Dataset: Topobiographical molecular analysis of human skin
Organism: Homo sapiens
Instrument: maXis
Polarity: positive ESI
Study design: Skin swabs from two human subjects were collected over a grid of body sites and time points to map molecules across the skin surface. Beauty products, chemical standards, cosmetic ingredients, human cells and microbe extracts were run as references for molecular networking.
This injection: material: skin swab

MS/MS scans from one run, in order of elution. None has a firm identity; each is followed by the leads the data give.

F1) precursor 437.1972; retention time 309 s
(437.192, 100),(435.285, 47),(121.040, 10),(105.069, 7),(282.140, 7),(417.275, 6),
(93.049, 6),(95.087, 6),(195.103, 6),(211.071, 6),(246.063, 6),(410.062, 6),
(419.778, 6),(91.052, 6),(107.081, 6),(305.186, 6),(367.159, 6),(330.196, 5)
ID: Ion formula probably C24H30NaO6+. Another ion of the same compound would help confirm this.

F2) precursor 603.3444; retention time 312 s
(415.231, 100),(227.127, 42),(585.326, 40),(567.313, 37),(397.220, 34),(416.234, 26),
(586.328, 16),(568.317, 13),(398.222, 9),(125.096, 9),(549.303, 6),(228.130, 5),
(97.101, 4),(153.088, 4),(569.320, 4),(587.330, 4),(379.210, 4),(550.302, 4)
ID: Ion formula probably C30H51O12+.
Assigned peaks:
- 97.101: C7H13+
- 125.096: C8H13O+
- 227.127: C12H19O4+
- 397.220: C21H33O7+
- 415.231: C21H35O8+
- 549.303: C30H45O9+
- 567.313: C30H47O10+
- 585.326: C30H49O11+

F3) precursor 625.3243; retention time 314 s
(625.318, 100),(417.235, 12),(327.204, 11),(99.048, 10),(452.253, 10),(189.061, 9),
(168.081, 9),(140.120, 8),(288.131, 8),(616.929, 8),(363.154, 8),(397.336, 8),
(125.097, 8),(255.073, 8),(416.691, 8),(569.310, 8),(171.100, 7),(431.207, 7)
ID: Ion formula probably C30H50NaO12+. Another ion of the same compound would help confirm this.

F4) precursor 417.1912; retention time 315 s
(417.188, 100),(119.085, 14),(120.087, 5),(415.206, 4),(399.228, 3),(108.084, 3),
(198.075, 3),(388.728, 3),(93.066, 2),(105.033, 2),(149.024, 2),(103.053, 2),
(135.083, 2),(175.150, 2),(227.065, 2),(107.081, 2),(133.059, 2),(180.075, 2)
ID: Ion formula probably C23H29O7+.

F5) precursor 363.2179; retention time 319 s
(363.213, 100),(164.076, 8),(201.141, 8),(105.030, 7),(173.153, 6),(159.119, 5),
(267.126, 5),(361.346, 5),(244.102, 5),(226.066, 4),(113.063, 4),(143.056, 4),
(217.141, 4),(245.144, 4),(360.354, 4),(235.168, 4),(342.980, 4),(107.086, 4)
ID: Ion formula probably C21H31O5+. This scan alone may not settle the call.

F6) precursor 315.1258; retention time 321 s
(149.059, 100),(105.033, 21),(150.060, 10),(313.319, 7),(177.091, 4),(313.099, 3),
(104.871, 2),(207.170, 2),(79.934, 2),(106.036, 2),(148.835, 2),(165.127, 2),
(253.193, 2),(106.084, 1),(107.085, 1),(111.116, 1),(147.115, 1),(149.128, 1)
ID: Likely Diethylene glycol dibenzoate, O=C(OCCOCCOC(=O)c1ccccc1)c1ccccc1 or a close isomer (C18H18O5, [M+H]+).
Assigned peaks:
- 105.033: C7H5O+
- 149.059: C9H9O2+
- 177.091: C11H13O2+
Candidates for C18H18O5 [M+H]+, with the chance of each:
- Diethylene glycol dibenzoate, O=C(OCCOCCOC(=O)c1ccccc1)c1ccccc1 (0.40)
- other (0.60)

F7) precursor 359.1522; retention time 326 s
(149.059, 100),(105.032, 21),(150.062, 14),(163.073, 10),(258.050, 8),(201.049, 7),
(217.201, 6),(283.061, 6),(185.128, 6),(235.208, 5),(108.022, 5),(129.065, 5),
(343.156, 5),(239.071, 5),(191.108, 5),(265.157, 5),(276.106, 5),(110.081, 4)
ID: [M+H]+ of C20H22O6, probably Triethylene glycol dibenzoate, O=C(OCCOCCOCCOC(=O)c1ccccc1)c1ccccc1.
Assigned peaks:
- 105.032: C7H5O+ benzoyl
- 149.059: C9H9O2+ (*CCOC(=O)c1ccccc1)
- 163.073: C10H11O2+
- 239.071: C15H11O3+
Candidates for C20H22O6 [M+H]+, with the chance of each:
- Triethylene glycol dibenzoate, O=C(OCCOCCOCCOC(=O)c1ccccc1)c1ccccc1 (0.77)
- other (0.23)

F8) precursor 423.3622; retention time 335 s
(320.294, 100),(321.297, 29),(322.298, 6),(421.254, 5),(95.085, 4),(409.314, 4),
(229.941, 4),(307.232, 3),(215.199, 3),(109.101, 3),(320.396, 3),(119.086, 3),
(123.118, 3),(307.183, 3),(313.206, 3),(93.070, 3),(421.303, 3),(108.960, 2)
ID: Ion formula probably C25H47N2O3+.
Assigned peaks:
- 95.085: C7H11+
- 320.294: C21H38NO+
Candidates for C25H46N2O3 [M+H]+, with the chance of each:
- CCCCCC=CCC=CCCCCCCCC(=O)NCCC[N+](C)(C)CC(=O)[O-] (0.54)
- other (0.46)

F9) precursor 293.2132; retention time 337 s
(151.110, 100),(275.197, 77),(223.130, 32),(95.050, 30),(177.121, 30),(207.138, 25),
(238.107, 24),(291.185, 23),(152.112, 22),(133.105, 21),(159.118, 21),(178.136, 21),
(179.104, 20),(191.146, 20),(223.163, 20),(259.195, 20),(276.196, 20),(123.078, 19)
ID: Ion formula probably C18H29O3+. This scan alone may not settle the call.

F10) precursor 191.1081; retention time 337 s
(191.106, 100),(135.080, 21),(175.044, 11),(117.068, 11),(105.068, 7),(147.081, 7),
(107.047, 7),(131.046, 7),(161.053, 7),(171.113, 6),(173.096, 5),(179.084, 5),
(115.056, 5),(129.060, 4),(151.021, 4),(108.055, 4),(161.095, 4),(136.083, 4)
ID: Ion formula probably C12H15O2+.
Assigned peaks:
- 105.068: C8H9+
- 107.047: C7H7O+
- 117.068: C9H9+
- 135.080: C9H11O+
- 147.081: C10H11O+
- 161.095: C11H13O+
- 173.096: C12H13O+
- 191.106: C12H15O2+ (precursor)

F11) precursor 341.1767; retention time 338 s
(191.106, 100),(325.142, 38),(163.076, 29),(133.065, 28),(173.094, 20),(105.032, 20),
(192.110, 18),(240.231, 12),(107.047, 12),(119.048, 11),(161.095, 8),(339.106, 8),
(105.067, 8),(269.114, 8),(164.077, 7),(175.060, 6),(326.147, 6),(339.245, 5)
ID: [M+H]+ of C21H24O4; best candidate, uncertain: Bisphenol A diglycidyl ether, CC(C)(c1ccc(OCC2CO2)cc1)c1ccc(OCC2CO2)cc1. This scan alone may not settle the call.
Assigned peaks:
- 105.032: C7H5O+
- 105.067: C8H9+
- 107.047: C7H7O+
- 119.048: C8H7O+
- 133.065: C9H9O+
- 161.095: C11H13O+
- 163.076: C10H11O2+
- 173.094: C12H13O+
- 191.106: C12H15O2+
- 269.114: C17H17O3+
- 325.142: C20H21O4+
Candidates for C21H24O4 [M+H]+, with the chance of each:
- Bisphenol A diglycidyl ether, CC(C)(c1ccc(OCC2CO2)cc1)c1ccc(OCC2CO2)cc1 (0.66)
- CC(C)(c1ccc(OCC2CO2)cc1)c1ccc(C2COOC2)cc1 (0.03)
- other (0.31)

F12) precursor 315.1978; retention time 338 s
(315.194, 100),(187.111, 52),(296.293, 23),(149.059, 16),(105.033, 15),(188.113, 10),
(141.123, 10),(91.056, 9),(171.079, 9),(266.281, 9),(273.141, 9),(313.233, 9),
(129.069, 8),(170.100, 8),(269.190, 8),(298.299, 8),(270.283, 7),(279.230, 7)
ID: Ion formula probably C20H27O3+.

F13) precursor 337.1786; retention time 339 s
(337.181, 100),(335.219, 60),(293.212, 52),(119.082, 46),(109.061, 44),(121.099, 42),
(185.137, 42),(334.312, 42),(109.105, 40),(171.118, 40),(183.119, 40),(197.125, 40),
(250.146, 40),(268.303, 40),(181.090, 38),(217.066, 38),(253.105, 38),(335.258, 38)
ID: Ion formula probably C20H26NaO3+. Another ion of the same compound would help confirm this.

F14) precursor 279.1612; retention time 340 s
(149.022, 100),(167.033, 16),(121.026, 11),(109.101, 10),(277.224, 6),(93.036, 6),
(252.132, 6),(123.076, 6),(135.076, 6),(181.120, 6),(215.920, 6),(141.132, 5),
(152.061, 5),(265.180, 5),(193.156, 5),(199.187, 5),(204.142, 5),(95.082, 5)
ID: C16H23O4+; most likely C16H22O4 as [M+H]+. No structure assigned. Class: Benzene and substituted derivatives.
Assigned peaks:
- 109.101: C8H13+
- 121.026: C7H5O2+
- 149.022: C8H5O3+
- 167.033: C8H7O4+
- 181.120: C11H17O2+
- 193.156: C13H21O+
Candidates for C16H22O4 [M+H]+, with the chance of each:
- Diisobutyl phthalate, CC(C)COC(=O)c1ccccc1C(=O)OCC(C)C (0.12)
- di-sec-butyl phthalate, CCC(C)OC(=O)c1ccccc1C(=O)OC(C)CC (0.04)
- Dibutyl phthalate, CCCCOC(=O)c1ccccc1C(=O)OCCCC (0.04)
- other (0.80)

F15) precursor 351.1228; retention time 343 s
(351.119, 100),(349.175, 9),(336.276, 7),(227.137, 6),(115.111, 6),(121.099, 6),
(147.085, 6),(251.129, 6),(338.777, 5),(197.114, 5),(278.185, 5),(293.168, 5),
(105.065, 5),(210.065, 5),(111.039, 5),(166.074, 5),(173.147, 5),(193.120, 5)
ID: Ion formula probably C19H20NaO5+. Another ion of the same compound would help confirm this.

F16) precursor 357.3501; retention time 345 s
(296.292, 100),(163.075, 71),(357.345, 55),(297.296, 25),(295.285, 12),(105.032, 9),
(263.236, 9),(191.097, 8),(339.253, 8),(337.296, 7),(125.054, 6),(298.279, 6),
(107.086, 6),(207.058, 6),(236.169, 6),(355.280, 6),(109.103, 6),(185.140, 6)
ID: C21H45N2O2+; most likely C21H44N2O2 as [M+H]+. No structure assigned. This scan alone may not settle the call.
Assigned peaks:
- 107.086: C8H11+
- 296.292: C19H38NO+
- 357.345: C21H45N2O2+ (precursor)
Candidates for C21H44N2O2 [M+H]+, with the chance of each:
- 3-(hexadecanoylamino)-N,N-dimethylpropan-1-amine oxide, CCCCCCCCCCCCCCCC(=O)NCCC[N+](C)(C)[O-] (0.44)
- other (0.56)

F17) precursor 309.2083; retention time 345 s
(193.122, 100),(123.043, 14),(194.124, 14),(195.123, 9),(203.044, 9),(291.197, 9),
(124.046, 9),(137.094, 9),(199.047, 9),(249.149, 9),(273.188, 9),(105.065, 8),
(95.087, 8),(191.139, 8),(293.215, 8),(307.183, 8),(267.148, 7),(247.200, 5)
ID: A weak lead: FA 18:4;O2, C18H28O4, [M+H]+. This scan alone may not settle the call.
Assigned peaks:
- 123.043: C7H7O2+
- 137.094: C9H13O+
- 193.122: C12H17O2+
- 249.149: C15H21O3+

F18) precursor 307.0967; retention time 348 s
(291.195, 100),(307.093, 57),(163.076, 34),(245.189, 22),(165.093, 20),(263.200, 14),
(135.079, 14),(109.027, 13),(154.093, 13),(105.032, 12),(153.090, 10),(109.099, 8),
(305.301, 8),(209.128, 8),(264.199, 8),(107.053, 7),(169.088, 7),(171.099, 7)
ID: Ion formula probably C17H16NaO4+. This scan alone may not settle the call.

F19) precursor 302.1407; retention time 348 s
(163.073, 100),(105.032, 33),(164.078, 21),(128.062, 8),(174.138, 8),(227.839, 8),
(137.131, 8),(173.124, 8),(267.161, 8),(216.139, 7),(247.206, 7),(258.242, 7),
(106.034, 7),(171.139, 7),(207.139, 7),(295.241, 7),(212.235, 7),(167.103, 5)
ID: Ion formula probably C17H20NO4+. Another ion of the same compound would help confirm this.
Assigned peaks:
- 105.032: C7H5O+
- 163.073: C10H11O2+
- 216.139: C14H18NO+

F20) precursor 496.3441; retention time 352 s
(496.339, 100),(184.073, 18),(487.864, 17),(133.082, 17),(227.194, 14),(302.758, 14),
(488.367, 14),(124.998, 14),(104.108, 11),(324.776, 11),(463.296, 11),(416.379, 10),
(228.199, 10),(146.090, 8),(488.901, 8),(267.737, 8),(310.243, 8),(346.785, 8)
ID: Ion formula probably C24H51NO7P+. This scan alone may not settle the call.

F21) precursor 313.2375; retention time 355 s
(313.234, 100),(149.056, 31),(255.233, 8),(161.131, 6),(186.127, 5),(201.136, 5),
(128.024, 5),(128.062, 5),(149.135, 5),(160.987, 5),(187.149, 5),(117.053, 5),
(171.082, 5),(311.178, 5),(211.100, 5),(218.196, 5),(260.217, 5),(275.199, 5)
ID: Ion formula probably C18H33O4+. This scan alone may not settle the call.

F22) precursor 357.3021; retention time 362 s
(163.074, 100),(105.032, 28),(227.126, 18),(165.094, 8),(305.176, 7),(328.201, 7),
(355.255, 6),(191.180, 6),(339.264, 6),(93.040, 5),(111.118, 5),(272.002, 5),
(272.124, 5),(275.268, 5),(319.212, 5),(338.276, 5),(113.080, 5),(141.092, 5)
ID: Composition C21H41O4+; not identified further. This scan alone may not settle the call.

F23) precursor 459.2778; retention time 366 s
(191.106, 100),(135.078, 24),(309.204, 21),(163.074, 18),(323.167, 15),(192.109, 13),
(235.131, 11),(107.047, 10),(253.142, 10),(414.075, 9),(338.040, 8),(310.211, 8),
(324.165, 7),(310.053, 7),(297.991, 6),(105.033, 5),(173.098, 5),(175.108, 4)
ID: Ion formula probably C27H39O6+. This scan alone may not settle the call.
Assigned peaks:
- 105.033: C7H5O+
- 107.047: C7H7O+
- 135.078: C9H11O+
- 163.074: C10H11O2+
- 191.106: C12H15O2+
- 235.131: C14H19O3+
- 253.142: C14H21O4+
- 309.204: C18H29O4+
Candidates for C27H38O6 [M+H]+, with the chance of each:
- CCCCOCCOCC(O)COc1ccc(C(C)(C)c2ccc(OCC3CO3)cc2)cc1 (0.35)
- other (0.65)

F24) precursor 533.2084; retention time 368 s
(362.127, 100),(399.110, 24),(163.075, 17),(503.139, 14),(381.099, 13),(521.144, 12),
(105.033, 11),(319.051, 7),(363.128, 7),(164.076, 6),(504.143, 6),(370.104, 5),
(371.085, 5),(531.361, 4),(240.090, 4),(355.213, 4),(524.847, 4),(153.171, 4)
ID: [M+H]+ of C26H25FN8O4, probably C#CCN(Cc1cc2c(=O)[nH]c(C)nc2cc1C)c1ccc(C(=O)NC(CCc2nn[nH]n2)C(=O)O)c(F)c1. Class: Benzene and substituted derivatives.
Candidates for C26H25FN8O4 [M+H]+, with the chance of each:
- C#CCN(Cc1cc2c(=O)[nH]c(C)nc2cc1C)c1ccc(C(=O)NC(CCc2nn[nH]n2)C(=O)O)c(F)c1 (0.77)
- other (0.23)

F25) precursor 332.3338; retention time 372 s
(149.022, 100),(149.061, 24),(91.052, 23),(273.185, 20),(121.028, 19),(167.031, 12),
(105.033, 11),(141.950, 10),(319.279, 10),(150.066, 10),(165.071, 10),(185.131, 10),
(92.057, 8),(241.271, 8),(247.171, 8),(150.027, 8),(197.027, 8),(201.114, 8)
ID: Ion formula probably C23H42N+. This scan alone may not settle the call.
